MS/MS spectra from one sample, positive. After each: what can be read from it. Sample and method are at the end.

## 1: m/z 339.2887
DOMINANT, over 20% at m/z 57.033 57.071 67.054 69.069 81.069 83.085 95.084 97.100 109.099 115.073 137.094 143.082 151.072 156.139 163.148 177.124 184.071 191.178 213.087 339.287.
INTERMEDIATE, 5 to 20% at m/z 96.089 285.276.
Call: Likely formula C21H38O3 ([M+H]+, ion C21H39O3+). Observed at 8.4 min.

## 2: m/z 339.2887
DOMINANT, over 20% at m/z 55.054 [C4H7+] 57.033 [C3H5O+] 57.070 [C4H9+] 60.080 67.054 [C5H7+] 69.070 [C5H9+] 71.085 [C5H11+] 81.071 [C6H9+] 83.085 [C6H11+] 85.102 [C6H13+] 105.069 121.101 [C9H13+] 155.087 199.110.
INTERMEDIATE, 5 to 20% at m/z 90.996 93.068 96.087 123.065 141.053 196.083 212.120.
MINOR, up to 5% at m/z 91.051.
Call: Likely formula C21H38O3 ([M+H]+, ion C21H39O3+). (p = 0.70). Observed at 8.4 min.

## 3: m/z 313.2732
DOMINANT, over 20% at m/z 55.055 [C4H7+] 57.033 [C3H5O+] 57.069 [C4H9+] 58.071 69.069 [C5H9+] 71.085 [C5H11+] 81.057 81.068 95.084 143.083.
INTERMEDIATE, 5 to 20% at m/z 72.089 77.039 [C6H5+] 79.054 [C6H7+] 96.090 97.063 97.100 [C7H13+] 127.052 135.079 [C9H11O+] 168.094.
MINOR, up to 5% at m/z 159.045.
Call: Ion formula C19H37O3+; adduct and structure open. (p = 1.00). Observed at 8.4 min.

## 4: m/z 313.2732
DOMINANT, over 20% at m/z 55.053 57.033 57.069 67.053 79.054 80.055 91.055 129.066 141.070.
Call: Likely formula C19H36O3 ([M+H]+, ion C19H37O3+). Observed at 8.4 min.

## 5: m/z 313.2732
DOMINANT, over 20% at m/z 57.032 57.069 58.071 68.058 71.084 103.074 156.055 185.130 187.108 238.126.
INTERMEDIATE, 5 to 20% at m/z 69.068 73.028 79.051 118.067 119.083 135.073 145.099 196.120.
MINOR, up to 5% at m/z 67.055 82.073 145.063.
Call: Ion formula C19H37O3+; adduct and structure open. Much of the strong signal is not assigned to this ion. Observed at 8.5 min.

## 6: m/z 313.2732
DOMINANT, over 20% at m/z 55.054 [C4H7+] 57.033 [C3H5O+] 57.071 [C4H9+] 67.053 95.085 [C7H11+] 209.130.
INTERMEDIATE, 5 to 20% at m/z 81.069 [C6H9+] 91.053 [C7H7+] 130.078 151.050 153.069 198.122 238.163.
MINOR, up to 5% at m/z 115.055.
Call: Likely formula C19H36O3 ([M+H]+, ion C19H37O3+). (p = 0.87). Observed at 8.5 min.

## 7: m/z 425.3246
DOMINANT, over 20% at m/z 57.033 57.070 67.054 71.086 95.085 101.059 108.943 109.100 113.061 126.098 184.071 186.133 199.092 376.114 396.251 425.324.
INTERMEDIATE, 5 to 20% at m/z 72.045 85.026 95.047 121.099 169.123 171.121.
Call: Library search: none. Formula: undetermined. By mass alone: 169.123 C10H17O2+, 95.085 C7H11+, 72.045 C3H6NO+, 71.086 C5H11+, 67.054 C5H7+, 57.070 C4H9+, 57.033 C3H5O+. Observed at 8.5 min.

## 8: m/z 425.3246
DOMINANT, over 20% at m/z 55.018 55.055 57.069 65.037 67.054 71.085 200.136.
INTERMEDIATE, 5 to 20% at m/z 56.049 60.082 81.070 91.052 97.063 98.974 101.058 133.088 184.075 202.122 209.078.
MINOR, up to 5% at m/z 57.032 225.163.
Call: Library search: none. Formula: undetermined. By mass alone: 81.070 C6H9+, 71.085 C5H11+, 67.054 C5H7+, 60.082 C3H10N+, 57.069 C4H9+, 56.049 C3H6N+, 55.055 C4H7+, 55.018 C3H3O+. Observed at 8.5 min.

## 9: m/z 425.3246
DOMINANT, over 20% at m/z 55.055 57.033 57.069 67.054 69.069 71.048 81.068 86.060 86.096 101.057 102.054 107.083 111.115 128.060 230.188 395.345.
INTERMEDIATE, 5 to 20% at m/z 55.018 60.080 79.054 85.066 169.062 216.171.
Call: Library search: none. Formula: undetermined. By mass alone: 86.096 C5H12N+, 86.060 C4H8NO+, 79.054 C6H7+, 67.054 C5H7+, 57.069 C4H9+, 57.033 C3H5O+, 55.018 C3H3O+. Often a marker: 86.096 (leucine or isoleucine immonium); isomers are possible. Observed at 8.5 min.

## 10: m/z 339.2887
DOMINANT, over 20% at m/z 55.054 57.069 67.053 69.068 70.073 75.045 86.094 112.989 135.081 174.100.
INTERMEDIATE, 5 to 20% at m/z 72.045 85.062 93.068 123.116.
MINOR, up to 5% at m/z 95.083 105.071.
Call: Ion formula C21H39O3+; adduct and structure open. Much of the strong signal is not assigned to this ion. Observed at 8.5 min.

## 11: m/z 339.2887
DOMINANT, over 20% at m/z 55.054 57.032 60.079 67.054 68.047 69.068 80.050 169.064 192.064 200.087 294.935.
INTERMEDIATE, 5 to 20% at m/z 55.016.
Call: Tentative composition C21H39O3+. Observed at 8.5 min.

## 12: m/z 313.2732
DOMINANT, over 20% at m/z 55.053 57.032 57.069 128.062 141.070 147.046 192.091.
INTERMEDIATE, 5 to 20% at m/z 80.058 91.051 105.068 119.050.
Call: Ion formula C19H37O3+; adduct and structure open. This scan alone may not settle the call. Observed at 8.5 min.

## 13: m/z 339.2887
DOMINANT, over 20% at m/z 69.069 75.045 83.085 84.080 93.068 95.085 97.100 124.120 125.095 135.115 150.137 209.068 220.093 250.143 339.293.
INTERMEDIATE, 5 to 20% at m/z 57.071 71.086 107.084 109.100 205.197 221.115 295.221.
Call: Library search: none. Formula: undetermined. By mass alone: 109.100 C8H13+, 95.085 C7H11+, 83.085 C6H11+, 75.045 C3H7O2+, 71.086 C5H11+, 69.069 C5H9+. Observed at 8.5 min.

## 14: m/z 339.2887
DOMINANT, over 20% at m/z 55.054 [C4H7+] 57.033 [C3H5O+] 57.069 [C4H9+] 69.071 [C5H9+] 73.046 126.095.
INTERMEDIATE, 5 to 20% at m/z 58.065 71.087 72.087 81.068 83.084 95.087 97.102 98.105 104.107 109.099 121.098 123.116 [C9H15+] 169.100 173.095 186.218 235.143.
Call: Likely formula C21H38O3 ([M+H]+, ion C21H39O3+). (p = 0.84). Observed at 8.5 min.

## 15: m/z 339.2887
DOMINANT, over 20% at m/z 55.054 [C4H7+] 71.084 79.054 [C6H7+] 81.034 [C5H5O+] 91.055 [C7H7+].
INTERMEDIATE, 5 to 20% at m/z 77.037 80.048 81.070 [C6H9+] 84.959 129.062 142.078 252.945.
Call: Tentative composition C21H39O3+. (p = 0.73). Observed at 8.5 min.

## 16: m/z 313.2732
DOMINANT, over 20% at m/z 57.070 [C4H9+] 67.056 69.068 71.085 [C5H11+] 81.069 83.085 [C6H11+] 95.086 [C7H11+] 313.270 [precursor].
INTERMEDIATE, 5 to 20% at m/z 84.088 96.089 97.100 99.117 [C7H15+] 107.083 109.103 137.131 [C10H17+] 149.132 [C11H17+] 153.130 155.083 214.128.
MINOR, up to 5% at m/z 232.168.
Call: Ion formula C19H37O3+; adduct and structure open. This scan alone may not settle the call. (p = 0.94). Observed at 8.5 min.

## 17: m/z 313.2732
DOMINANT, over 20% at m/z 57.033 [C3H5O+] 57.069 [C4H9+] 58.073 61.026 67.054 [C5H7+] 81.069 [C6H9+] 92.047 146.103.
INTERMEDIATE, 5 to 20% at m/z 55.055 [C4H7+] 82.075 105.073 118.075 133.084.
Call: Ion formula C19H37O3+; adduct and structure open. (p = 0.95). Observed at 8.5 min.

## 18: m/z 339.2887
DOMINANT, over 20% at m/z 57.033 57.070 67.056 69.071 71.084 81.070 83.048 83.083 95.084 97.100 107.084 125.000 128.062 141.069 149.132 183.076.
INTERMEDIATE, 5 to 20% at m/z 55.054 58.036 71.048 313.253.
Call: Likely formula C21H38O3 ([M+H]+, ion C21H39O3+). Observed at 8.5 min.

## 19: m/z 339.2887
DOMINANT, over 20% at m/z 55.054 [C4H7+] 57.033 [C3H5O+] 67.054 [C5H7+] 72.045 72.087 79.054 [C6H7+] 98.983.
Call: Likely formula C21H38O3 ([M+H]+, ion C21H39O3+). (p = 0.88). Observed at 8.5 min.
Possible structures for C21H38O3 [M+H]+ (probability): Glycidyl oleate, CCCCCCCCC=CCCCCCCCC(=O)OCC1CO1 (0.44); something else (0.56)

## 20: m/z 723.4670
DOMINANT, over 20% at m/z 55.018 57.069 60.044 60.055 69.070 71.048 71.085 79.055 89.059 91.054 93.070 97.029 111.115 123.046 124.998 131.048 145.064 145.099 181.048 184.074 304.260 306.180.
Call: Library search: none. Formula: undetermined. By mass alone: 97.029 C5H5O2+, 93.070 C7H9+, 91.054 C7H7+, 89.059 C4H9O2+, 69.070 C5H9+, 60.044 C2H6NO+, 55.018 C3H3O+. Often a marker: 91.054 (benzyl or tropylium), 89.059 (polyethylene glycol unit); isomers are possible. Observed at 8.5 min.

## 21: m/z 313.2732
DOMINANT, over 20% at m/z 55.054 [C4H7+] 57.033 [C3H5O+] 57.070 [C4H9+] 67.055 [C5H7+] 71.084 81.070 [C6H9+] 85.101 [C6H13+] 95.085 [C7H11+] 119.085 [C9H11+] 159.082 227.067.
INTERMEDIATE, 5 to 20% at m/z 55.017 56.057 58.072 65.037 69.072 109.064 142.075 157.064 183.113 194.106 212.078.
Call: Ion formula C19H37O3+; adduct and structure open. This scan alone may not settle the call. (p = 0.94). Observed at 8.5 min.

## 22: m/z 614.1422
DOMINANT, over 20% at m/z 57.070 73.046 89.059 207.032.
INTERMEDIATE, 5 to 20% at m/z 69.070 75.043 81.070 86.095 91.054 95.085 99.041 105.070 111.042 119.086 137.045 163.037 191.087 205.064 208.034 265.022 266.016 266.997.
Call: Likely siloxane background ion. This scan alone may not settle the call. (p = 0.93). Observed at 8.5 min.

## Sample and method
Species: Tunicata
Instrument: 6545 Q-TOF LC/MS
Preparation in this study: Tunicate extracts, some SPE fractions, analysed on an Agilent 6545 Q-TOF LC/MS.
Material: tunicate
Method: Agilent 6545 Q-TOF LC/MS
Study: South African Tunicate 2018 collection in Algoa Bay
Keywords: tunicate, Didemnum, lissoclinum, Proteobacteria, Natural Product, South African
